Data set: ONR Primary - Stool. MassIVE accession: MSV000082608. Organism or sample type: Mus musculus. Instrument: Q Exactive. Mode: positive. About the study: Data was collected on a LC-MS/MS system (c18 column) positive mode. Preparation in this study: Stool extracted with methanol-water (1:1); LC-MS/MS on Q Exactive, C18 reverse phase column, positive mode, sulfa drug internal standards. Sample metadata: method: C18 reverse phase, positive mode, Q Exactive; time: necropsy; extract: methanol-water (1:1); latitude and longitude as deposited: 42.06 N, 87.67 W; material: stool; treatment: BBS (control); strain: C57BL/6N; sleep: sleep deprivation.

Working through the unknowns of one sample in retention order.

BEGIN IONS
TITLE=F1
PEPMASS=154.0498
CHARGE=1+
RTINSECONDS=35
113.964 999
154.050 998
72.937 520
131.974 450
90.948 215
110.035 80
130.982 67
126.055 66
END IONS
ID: Likely inorganic or metal-containing ion. Confidence 0.80.

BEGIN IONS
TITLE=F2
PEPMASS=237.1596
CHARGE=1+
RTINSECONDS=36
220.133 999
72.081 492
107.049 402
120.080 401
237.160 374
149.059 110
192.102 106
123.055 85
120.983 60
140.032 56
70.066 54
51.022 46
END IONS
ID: Tentatively N-(4-aminobutyl)-3-(4-hydroxyphenyl)propanimidic acid, NCCCCNC(=O)CCc1ccc(O)cc1 (C13H20N2O2, [M+H]+). Confidence 0.62.
Fragment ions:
  m/z 51.022 C4H3+
  m/z 70.066 C4H8N+
  m/z 72.081 C4H10N+
  m/z 107.049 C7H7O+
  m/z 120.080 C8H10N+
  m/z 123.055 C6H7N2O+
  m/z 149.059 C9H9O2+ (loss of C4H12N2)
  m/z 192.102 C11H14NO2+ (loss of C2H7N)
  m/z 220.133 C13H18NO2+ (loss of NH3)
  m/z 237.160 precursor
Structure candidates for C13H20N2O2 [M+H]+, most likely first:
  N-(4-aminobutyl)-3-(4-hydroxyphenyl)propanimidic acid, NCCCCNC(=O)CCc1ccc(O)cc1, p=0.62
  N-(4-aminobutyl)-3-(2-hydroxyphenyl)propanamide, NCCCCNC(=O)CCc1ccccc1O, p=0.04
  other, p=0.34

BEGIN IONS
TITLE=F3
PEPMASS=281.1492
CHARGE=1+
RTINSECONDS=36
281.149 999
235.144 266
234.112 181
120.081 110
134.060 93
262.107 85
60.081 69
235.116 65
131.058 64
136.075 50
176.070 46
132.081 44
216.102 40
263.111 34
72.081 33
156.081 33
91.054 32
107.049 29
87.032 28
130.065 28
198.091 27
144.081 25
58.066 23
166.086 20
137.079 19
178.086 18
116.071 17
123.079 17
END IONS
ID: [M+H]+ of C14H20N2O4; a weak lead is Val-Tyr, CC(C)C(N)C(=O)NC(Cc1ccc(O)cc1)C(=O)O or something close to it. Likely class: Carboxylic acids and derivatives. This scan alone may not settle the call. Confidence 0.50.
Fragment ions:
  m/z 58.066 C3H8N+
  m/z 60.081 C3H10N+
  m/z 72.081 C4H10N+
  m/z 91.054 C7H7+
  m/z 107.049 C7H7O+
  m/z 116.071 C5H10NO2+
  m/z 120.081 C8H10N+
  m/z 130.065 C9H8N+
  m/z 132.081 C9H10N+
  m/z 134.060 C8H8NO+
  m/z 136.075 C8H10NO+
  m/z 144.081 C10H10N+
  m/z 156.081 C11H10N+
  m/z 166.086 C9H12NO2+
  m/z 176.070 C10H10NO2+
  m/z 178.086 C10H12NO2+
  m/z 198.091 C13H12NO+ (loss of CH9NO3)
  m/z 216.102 C13H14NO2+ (loss of CH7NO2)
  m/z 234.112 C13H16NO3+ (loss of CH5NO)
  m/z 235.144 C13H19N2O2+ (loss of CH2O2)
  m/z 281.149 precursor
Structure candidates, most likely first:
  Val-Tyr, CC(C)C(N)C(=O)NC(Cc1ccc(O)cc1)C(=O)O as [M+H]+, p=0.22
  NCCCC(NC(Cc1ccccc1)C(=O)O)C(=O)O as [M+H]+, p=0.09
  CCCNCC(=O)NC(Cc1ccc(O)cc1)C(=O)O as [M+H]+, p=0.07
  Tyrosyl-Valine, CC(C)C(NC(=O)C(N)Cc1ccc(O)cc1)C(=O)O as [M+H]+, p=0.05
  C[N+](C)(C)CC(=O)NC(Cc1ccc(O)cc1)C(=O)O as [M]+, p=0.04
  other, p=0.53

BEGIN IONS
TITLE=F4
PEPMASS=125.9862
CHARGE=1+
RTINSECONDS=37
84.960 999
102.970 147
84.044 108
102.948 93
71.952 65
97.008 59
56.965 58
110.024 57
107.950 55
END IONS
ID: Reads as calcium adduct ion (CaC3H4NO2+). Confidence 0.65.

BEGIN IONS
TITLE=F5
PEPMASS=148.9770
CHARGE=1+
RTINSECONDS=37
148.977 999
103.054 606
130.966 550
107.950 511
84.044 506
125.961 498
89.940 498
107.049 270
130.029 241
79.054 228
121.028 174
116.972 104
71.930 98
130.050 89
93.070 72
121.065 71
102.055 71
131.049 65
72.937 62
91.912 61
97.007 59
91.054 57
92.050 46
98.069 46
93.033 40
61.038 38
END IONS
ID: Reads as iron adduct ion (FeC2H7NO3+). Confidence 0.97.

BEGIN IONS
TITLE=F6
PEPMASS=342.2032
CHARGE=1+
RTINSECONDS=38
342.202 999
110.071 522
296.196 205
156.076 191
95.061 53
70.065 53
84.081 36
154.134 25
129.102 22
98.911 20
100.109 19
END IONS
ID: Ion C16H28N3O5+, likely [M+H]+ of C16H27N3O5; structure open. Confidence 0.88.
Fragment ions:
  m/z 70.065 C4H8N+
  m/z 84.081 C5H10N+
  m/z 95.061 C5H7N2+
  m/z 110.071 C5H8N3+
  m/z 129.102 C6H13N2O+
  m/z 154.134 C8H16N3+
  m/z 156.076 C6H10N3O2+
  m/z 296.196 C15H26N3O3+ (loss of CH2O2)
  m/z 342.202 precursor
Structure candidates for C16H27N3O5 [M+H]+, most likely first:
  O=C(CC(O)CCCCCCCO)NC(Cc1cnc[nH]1)C(=O)O (in silico), p=0.16
  other, p=0.84

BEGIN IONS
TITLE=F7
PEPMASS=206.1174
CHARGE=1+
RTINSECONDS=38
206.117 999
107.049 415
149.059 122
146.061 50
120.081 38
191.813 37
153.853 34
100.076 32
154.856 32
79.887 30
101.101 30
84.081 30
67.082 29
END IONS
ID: Ion C12H16NO2+, likely [M+H]+ of C12H15NO2; structure open. Confidence 0.81.
Fragment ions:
  m/z 84.081 C5H10N+
  m/z 100.076 C5H10NO+
  m/z 107.049 C7H7O+ (loss of C5H9NO)
  m/z 120.081 C8H10N+ (loss of C4H6O2)
  m/z 146.061 C9H8NO+ (loss of C3H8O)
  m/z 149.059 C9H9O2+ (loss of C3H7N)
  m/z 206.117 precursor
Structure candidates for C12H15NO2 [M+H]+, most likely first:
  N-cyclopropyl-3-(4-hydroxyphenyl)propanamide, O=C(CCc1ccc(O)cc1)NC1CC1, p=0.48
  other, p=0.52

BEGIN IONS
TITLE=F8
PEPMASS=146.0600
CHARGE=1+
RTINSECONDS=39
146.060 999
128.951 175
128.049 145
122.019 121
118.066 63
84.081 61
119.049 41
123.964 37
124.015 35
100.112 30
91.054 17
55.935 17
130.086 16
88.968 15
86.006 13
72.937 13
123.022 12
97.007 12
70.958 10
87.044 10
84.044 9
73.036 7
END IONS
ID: Ion formula C9H8NO+; adduct and structure open.
